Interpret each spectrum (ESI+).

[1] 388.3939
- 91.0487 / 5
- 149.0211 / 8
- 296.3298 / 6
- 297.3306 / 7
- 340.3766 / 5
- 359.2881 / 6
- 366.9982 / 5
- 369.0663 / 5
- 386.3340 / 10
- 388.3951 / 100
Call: Ion formula probably C27H50N+. Observed at 356 s.

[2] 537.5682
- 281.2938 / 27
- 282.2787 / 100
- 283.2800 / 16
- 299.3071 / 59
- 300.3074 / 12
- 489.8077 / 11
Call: Formula candidates: C35H73N2O+, score 0.12. Observed at 364 s.

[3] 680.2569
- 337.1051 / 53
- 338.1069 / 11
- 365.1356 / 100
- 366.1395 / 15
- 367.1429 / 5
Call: Formula candidates: C32H42NO15+, score 0.24. Observed at 366 s.

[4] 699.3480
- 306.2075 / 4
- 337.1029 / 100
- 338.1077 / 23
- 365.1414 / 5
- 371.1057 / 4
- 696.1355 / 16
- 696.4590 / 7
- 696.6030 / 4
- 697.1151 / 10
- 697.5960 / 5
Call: Unassigned. Observed at 337 s.

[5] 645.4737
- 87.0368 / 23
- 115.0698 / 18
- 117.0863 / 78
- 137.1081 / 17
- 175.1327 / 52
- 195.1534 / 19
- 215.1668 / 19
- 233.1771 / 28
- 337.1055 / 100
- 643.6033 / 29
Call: Not annotated. Observed at 344 s.

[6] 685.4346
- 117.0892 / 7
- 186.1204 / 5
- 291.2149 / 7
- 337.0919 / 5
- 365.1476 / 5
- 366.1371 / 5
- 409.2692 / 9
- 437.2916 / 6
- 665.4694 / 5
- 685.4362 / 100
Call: The ion is C42H63NaO4P+. Another ion of the same compound would help confirm this. Observed at 382 s.

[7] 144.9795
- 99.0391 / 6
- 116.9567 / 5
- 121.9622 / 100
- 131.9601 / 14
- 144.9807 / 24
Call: Likely inorganic or metal-containing ion. A better scan would help confirm this. Observed at 328 s.

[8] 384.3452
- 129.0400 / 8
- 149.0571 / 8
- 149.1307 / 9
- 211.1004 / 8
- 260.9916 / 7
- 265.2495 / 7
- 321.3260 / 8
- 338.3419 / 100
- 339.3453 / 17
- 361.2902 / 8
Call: Ion formula probably C23H46NO3+. A better scan would help confirm this. Observed at 330 s.

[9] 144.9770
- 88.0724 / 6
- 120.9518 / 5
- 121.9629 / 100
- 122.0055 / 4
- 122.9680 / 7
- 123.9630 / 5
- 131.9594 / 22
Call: Likely inorganic or metal-containing ion. A better scan would help confirm this. Observed at 335 s.

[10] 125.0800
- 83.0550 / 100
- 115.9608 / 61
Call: Likely inorganic or metal-containing ion. A better scan would help confirm this. Observed at 329 s.

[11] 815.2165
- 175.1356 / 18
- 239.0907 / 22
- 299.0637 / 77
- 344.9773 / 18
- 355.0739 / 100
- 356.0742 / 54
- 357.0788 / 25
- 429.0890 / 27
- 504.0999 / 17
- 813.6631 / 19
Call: Likely siloxane background ion. A better scan would help confirm this. Observed at 411 s.

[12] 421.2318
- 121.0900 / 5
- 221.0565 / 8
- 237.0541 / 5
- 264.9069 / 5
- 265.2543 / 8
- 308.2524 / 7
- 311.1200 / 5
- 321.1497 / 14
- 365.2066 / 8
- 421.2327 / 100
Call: The ion is C18H39NaO7P+. A better scan would help confirm this. Observed at 276 s.

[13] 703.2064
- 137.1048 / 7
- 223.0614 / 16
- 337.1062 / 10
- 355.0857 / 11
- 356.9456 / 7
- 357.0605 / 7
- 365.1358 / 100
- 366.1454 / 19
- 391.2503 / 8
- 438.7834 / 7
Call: Likely siloxane background ion. A better scan would help confirm this. Observed at 366 s.

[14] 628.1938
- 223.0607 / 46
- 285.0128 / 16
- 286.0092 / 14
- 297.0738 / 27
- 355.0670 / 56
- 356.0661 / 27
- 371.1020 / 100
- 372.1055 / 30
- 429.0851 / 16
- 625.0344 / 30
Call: Ion formula probably C27H34NO16+. A better scan would help confirm this. Observed at 346 s.

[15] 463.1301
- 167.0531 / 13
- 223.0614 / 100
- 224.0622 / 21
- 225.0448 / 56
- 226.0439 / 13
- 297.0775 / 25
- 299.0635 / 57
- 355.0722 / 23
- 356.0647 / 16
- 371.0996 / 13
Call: Ion formula probably C23H22F3N2O3S+. A better scan would help confirm this. Observed at 306 s.

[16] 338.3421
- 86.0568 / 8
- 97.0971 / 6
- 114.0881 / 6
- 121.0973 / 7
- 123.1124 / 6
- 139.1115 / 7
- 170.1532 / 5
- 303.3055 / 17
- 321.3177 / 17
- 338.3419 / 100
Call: Losses from the precursor: H2O + NH3 to 303.3055. Fragments: 303.3055 C22H39+, 139.1115 C9H15O+. A weak lead: FA 22:1 amide, C22H43NO, [M+H]+. Observed at 356 s.

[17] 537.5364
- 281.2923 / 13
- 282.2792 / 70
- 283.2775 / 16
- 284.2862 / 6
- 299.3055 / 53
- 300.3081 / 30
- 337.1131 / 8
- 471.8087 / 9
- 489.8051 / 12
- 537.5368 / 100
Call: Fragments: 299.3055 C18H39N2O+, 282.2792 C18H36NO+, 281.2923 C18H37N2+. Ion formula probably C34H69N2O2+. Observed at 358 s.
Candidates for C34H68N2O2 [M+H]+, with the chance of each: N-[2-(hexadecanoylamino)ethyl]hexadecanamide, CCCCCCCCCCCCCCCC(=O)NCCNC(=O)CCCCCCCCCCCCCCC 0.31; none of these 0.69

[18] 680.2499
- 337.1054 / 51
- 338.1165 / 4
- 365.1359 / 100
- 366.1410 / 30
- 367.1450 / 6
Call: Formula candidates: C39H38NO10+, score 0.17. Observed at 287 s.

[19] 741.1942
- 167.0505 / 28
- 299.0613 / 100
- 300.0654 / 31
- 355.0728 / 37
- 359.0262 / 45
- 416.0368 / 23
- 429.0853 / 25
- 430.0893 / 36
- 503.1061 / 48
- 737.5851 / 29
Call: Likely siloxane background ion. A better scan would help confirm this. Observed at 387 s.

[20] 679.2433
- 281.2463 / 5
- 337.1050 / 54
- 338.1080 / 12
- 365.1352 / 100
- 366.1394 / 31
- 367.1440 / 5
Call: Formula candidates: C29H43O18+, score 0.44. Observed at 406 s.

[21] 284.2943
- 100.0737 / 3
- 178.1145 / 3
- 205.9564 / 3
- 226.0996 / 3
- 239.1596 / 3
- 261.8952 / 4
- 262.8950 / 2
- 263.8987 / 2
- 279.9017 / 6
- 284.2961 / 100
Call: Ion formula probably C18H38NO+. A better scan would help confirm this. Observed at 332 s.

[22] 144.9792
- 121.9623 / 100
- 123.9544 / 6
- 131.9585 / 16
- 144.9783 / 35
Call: Likely inorganic or metal-containing ion. Observed at 404 s.

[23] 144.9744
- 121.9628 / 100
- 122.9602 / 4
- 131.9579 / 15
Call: Likely inorganic or metal-containing ion. A better scan would help confirm this. Observed at 333 s.

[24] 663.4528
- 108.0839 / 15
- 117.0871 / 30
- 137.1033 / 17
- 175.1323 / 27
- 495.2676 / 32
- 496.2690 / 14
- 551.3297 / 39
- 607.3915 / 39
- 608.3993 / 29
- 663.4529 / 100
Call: Losses from the precursor: C4H8 to 607.3915. Fragment formulas: 607.3915 C38H56O4P+, 551.3297 C34H48O4P+, 495.2676 C30H40O4P+. [M+H]+ of C42H63O4P; best candidate, uncertain: Tris(2,4-di-tert-butylphenyl)phosphate, CC(C)(C)c1ccc(OP(=O)(Oc2ccc(C(C)(C)C)cc2C(C)(C)C)Oc2ccc(C(C)(C)C)cc2C(C)(C)C)c(C(C)(C)C)c1. Observed at 381 s.

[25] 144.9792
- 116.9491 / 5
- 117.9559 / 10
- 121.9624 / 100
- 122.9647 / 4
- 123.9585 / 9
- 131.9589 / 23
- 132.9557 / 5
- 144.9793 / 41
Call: Likely inorganic or metal-containing ion. A better scan would help confirm this. Observed at 370 s.

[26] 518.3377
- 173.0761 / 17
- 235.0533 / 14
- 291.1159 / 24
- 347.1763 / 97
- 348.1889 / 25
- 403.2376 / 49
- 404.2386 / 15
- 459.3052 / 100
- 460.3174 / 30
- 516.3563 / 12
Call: Fragments: 460.3174 C31H42NO2+, 347.1763 C22H23N2O2+. Ion formula probably C32H44N3O3+. Observed at 359 s.

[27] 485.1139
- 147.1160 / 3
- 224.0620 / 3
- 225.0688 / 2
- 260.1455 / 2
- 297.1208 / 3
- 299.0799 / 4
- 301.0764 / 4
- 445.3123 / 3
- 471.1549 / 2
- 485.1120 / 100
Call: Ion formula probably C23H21F3N2NaO3S+. Another ion of the same compound would help confirm this. Observed at 306 s.

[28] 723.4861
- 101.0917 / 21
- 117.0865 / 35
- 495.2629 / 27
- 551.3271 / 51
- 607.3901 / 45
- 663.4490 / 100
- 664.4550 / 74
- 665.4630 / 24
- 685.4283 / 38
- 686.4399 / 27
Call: Unknown. Observed at 381 s.

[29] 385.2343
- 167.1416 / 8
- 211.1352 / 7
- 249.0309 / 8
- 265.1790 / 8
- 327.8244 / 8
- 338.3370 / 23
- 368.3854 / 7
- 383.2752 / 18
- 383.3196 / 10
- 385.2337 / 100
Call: Ion formula probably C22H34NaO4+. Another ion of the same compound would help confirm this. Observed at 338 s.

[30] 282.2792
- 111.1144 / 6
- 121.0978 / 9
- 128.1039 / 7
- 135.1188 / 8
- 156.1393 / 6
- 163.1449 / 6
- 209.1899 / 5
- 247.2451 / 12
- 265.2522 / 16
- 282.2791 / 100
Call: Losses from the precursor: NH3 to 265.2522. Peaks explained: 265.2522 C18H33O+, 209.1899 C14H25O+. A weak lead: FA 18:1 amide, C18H35NO, [M+H]+. Observed at 314 s.

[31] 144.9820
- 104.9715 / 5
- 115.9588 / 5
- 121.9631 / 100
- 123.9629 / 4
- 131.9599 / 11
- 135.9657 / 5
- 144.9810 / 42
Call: Likely inorganic or metal-containing ion. Observed at 379 s.

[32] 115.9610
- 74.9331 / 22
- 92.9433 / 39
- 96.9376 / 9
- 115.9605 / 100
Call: Likely inorganic or metal-containing ion. A better scan would help confirm this. Observed at 397 s.

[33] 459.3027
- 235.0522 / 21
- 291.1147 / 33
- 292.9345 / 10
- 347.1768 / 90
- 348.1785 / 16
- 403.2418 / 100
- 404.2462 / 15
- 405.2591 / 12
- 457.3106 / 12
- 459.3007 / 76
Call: Losses from the precursor: C4H8 to 403.2418. Likely formula C28H43O3P ([M+H]+, ion C28H44O3P+). A better scan would help confirm this. Observed at 360 s.
Candidates for C28H43O3P [M+H]+, with the chance of each: bis(2,4-ditert-butylphenyl) hydrogen phosphite, CC(C)(C)c1ccc(OP(O)Oc2ccc(C(C)(C)C)cc2C(C)(C)C)c(C(C)(C)C)c1 0.48; bis(2,6-ditert-butylphenyl) hydrogen phosphite, CC(C)(C)c1cccc(C(C)(C)C)c1OP(O)Oc1c(C(C)(C)C)cccc1C(C)(C)C 0.03; none of these 0.49

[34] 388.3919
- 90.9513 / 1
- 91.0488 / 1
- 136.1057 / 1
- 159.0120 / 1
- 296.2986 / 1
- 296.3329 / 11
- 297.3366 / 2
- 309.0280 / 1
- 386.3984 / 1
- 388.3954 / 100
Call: [M]+ of C27H50N; probably N-Benzyldimethylstearyl ammonium, CCCCCCCCCCCCCCCCCC[N+](C)(C)Cc1ccccc1 or a near isomer. Observed at 378 s.
Candidates for C27H50N [M]+, with the chance of each: N-Benzyldimethylstearyl ammonium, CCCCCCCCCCCCCCCCCC[N+](C)(C)Cc1ccccc1 0.71; none of these 0.29

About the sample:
Instrument: maXis
Sample metadata: run type: blank
Dataset: DrugMetabolism
